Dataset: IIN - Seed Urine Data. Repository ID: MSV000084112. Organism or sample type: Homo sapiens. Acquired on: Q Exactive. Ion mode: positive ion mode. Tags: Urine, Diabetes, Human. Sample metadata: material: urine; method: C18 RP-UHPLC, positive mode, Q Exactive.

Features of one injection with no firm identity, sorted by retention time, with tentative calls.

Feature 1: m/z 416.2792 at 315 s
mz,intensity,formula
55.055,30,
60.081,117,C3H10N+
67.055,135,C5H7+
76.040,54,C2H6NO2+
79.054,72,C6H7+
81.070,101,C6H9+
85.028,999,C4H5O2+
91.054,48,C7H7+
93.070,82,C7H9+
95.085,78,C7H11+
105.070,68,C8H9+
107.085,58,C8H11+
109.101,42,C8H13+
117.070,78,C9H9+
119.085,87,C9H11+
121.101,66,C9H13+
131.085,63,C10H11+
143.085,35,
144.102,49,C7H14NO2+
145.101,29,
147.117,34,
157.049,36,
157.101,35,
159.117,63,C12H15+
171.116,31,
205.123,44,C13H17O2+
227.179,35,
416.279,543,precursor
Tentatively the lipid CAR 18:6 (C25H37NO4, [M+H]+). Estimated probability 0.69.

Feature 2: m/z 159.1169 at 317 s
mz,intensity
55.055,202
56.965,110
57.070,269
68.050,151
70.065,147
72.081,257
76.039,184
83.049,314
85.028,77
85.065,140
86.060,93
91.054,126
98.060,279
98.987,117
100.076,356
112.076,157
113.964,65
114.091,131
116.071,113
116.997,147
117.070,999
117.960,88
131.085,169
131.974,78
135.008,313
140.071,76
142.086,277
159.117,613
Precursor loses C2H4 to 131.085, C3H6 to 117.070, C5H8 to 91.054. By mass alone: 131.085 C10H11+, 117.070 C9H9+, 91.054 C7H7+, 55.055 C4H7+. Formula: undetermined. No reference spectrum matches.

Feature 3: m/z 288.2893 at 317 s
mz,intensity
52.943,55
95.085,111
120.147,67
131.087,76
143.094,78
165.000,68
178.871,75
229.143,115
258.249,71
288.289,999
Best ion formula, uncertain: C17H38NO2+.

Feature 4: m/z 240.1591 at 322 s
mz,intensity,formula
52.930,44,
61.040,68,
70.065,95,
73.991,49,
83.049,52,C5H7O+ (C8H15NO2 lost)
89.060,503,
91.055,74,C7H7+ (C6H15NO3 lost)
95.086,77,C7H11+ (C6H11NO3 lost)
98.986,65,
105.033,86,C7H5O+ (C6H17NO2 lost)
112.041,49,
114.066,131,
116.998,175,
133.086,100,
134.096,78,
135.008,215,
159.117,488,C12H15+ (CH7NO3 lost)
161.052,97,
163.075,690,C10H11O2+ (C3H11NO lost)
176.980,100,
177.029,324,
179.062,63,
181.086,61,C10H13O3+ (C3H9N lost)
200.803,62,
205.122,999,C13H17O2+ (H2O + NH3 lost)
240.158,78,precursor
Tentatively 2-Hydroxyibuprofen, CC(C(=O)O)c1ccc(CC(C)(C)O)cc1 or a related isomer (C13H18O3, [M+NH4]+). Estimated probability 0.62.
Structure candidates for C13H18O3 [M+NH4]+, most likely first: 2-Hydroxyibuprofen, CC(C(=O)O)c1ccc(CC(C)(C)O)cc1: 0.23 | 1-Hydroxyibuprofen, CC(C(=O)O)c1ccc(C(O)C(C)C)cc1: 0.04 | not listed: 0.73

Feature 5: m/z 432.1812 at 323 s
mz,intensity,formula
63.052,25,
81.070,30,
81.972,31,
129.054,36,
133.065,999,C9H9O+
134.068,184,
137.132,31,
186.019,172,
432.182,328,precursor
Likely formula C21H31NO5S ([M+Na]+, ion C21H31NNaO5S+). Another ion of the same compound would help confirm this. Estimated probability 0.73.

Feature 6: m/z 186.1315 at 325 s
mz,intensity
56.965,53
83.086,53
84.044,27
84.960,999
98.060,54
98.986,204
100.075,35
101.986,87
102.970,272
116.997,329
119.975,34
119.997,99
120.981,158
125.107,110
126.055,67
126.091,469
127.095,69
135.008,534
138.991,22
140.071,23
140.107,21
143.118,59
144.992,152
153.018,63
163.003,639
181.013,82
Best ion formula, uncertain: C9H17N2O2+. The selected precursor is its M+1 isotope peak.

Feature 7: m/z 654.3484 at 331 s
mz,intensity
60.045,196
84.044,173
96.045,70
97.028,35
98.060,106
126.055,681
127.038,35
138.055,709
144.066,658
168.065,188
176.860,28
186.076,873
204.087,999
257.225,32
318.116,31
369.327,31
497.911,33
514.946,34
Candidate ion formulas, none certain: C33H52NO12+ (score 0.55, explains 91%). If C33H52NO12+: assigned ions: 204.087 C8H14NO5+, 186.076 C8H12NO4+, 168.065 C8H10NO3+. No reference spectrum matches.

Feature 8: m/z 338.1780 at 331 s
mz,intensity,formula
56.050,73,C3H6N+
104.053,232,C4H10NS+
119.085,32,
133.032,74,C5H9O2S+ (piece *C(CCSC)C(=O)O)
150.058,275,C5H12NO2S+ (piece *NC(CCSC)C(=O)O)
161.133,999,C12H17+ (piece *C(C)c1ccc(CC(C)C)cc1)
162.136,65,
290.175,82,C17H24NO3+ (CH4S lost)
[M+H]+ of C18H27NO3S, probably CSCCC(NC(=O)C(C)c1ccc(CC(C)C)cc1)C(=O)O. Class: Carboxylic acids and derivatives. Estimated probability 0.80.
Structure candidates for C18H27NO3S [M+H]+, most likely first: CSCCC(NC(=O)C(C)c1ccc(CC(C)C)cc1)C(=O)O: 0.80 | not listed: 0.20

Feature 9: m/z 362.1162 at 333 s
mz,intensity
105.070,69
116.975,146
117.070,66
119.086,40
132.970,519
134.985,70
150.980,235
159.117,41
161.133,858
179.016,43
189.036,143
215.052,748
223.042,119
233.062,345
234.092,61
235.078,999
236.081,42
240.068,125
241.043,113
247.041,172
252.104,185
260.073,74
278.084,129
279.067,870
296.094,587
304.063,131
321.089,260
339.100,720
Likely iron adduct ion: FeC18H26O4+. Estimated probability 0.57.

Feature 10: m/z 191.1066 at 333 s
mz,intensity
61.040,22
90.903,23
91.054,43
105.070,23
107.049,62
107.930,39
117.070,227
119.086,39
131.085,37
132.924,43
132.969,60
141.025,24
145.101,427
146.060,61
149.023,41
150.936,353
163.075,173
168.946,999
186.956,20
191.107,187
Ion formula C12H15O2+; adduct and structure open. Some main peaks are unassigned, so the spectrum may be mixed.

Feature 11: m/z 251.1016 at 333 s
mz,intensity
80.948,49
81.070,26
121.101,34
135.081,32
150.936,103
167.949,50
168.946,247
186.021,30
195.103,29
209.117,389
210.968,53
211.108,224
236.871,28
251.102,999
By mass alone: 135.081 C9H11O+, 121.101 C9H13+, 81.070 C6H9+. Formula: undetermined. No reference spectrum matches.

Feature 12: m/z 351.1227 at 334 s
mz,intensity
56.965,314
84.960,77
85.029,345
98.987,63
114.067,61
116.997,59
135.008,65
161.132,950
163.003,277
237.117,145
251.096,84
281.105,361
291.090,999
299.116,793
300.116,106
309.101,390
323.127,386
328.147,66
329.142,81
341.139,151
Precursor loses CO to 323.127. By mass alone: 85.029 C4H5O2+. Formula: undetermined. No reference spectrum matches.

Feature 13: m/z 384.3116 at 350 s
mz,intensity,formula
60.081,47,C3H10N+
75.873,39,
85.029,347,C4H5O2+
85.111,39,
99.044,999,C5H7O2+
114.067,54,
117.055,237,C5H9O3+
123.116,52,C9H15+
160.914,52,
169.160,47,
202.109,64,
331.652,46,
384.309,385,precursor
Tentatively the lipid CAR 15:1 (C22H42NO4, [M]+). Estimated probability 0.67.

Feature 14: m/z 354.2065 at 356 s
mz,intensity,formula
103.075,51,C5H11O2+
119.086,21,
120.081,526,C8H10N+
161.132,999,C12H17+ (C10H11NO3 lost)
162.136,60,
166.086,292,C9H12NO2+ (C13H16O lost)
308.899,64,
Best ion formula, uncertain: C22H28NO3+. Class: Carboxylic acids and derivatives. Estimated probability 0.80.

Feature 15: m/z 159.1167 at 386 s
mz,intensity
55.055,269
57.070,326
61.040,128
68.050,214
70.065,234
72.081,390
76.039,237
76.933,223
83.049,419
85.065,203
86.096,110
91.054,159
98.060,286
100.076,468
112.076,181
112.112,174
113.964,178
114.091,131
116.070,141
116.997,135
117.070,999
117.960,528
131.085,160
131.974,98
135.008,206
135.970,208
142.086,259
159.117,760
Precursor loses C2H4 to 131.085, C3H6 to 117.070, C5H8 to 91.054. By mass alone: 131.085 C10H11+, 117.070 C9H9+, 91.054 C7H7+, 57.070 C4H9+, 55.055 C4H7+. Possible markers: 91.054 (benzyl or tropylium). Formula: undetermined. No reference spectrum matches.

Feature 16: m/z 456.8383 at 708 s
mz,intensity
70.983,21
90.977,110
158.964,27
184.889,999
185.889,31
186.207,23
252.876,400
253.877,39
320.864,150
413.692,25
Likely inorganic or metal-containing ion. Estimated probability 0.80.

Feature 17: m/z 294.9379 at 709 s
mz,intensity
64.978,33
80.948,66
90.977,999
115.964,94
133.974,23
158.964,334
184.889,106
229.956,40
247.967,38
Likely inorganic or metal-containing ion. Estimated probability 0.80.

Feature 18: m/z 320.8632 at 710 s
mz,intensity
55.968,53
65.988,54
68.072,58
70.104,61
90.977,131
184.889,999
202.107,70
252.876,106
Likely inorganic or metal-containing ion. Estimated probability 0.80.

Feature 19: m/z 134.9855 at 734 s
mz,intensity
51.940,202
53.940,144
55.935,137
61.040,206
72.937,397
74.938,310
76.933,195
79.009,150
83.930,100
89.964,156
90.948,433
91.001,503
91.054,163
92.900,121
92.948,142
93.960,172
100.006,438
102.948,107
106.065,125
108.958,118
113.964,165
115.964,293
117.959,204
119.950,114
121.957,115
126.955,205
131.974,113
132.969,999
Best ion formula, uncertain: C2H3N2O3S+. Some main peaks are unassigned, so the spectrum may be mixed.
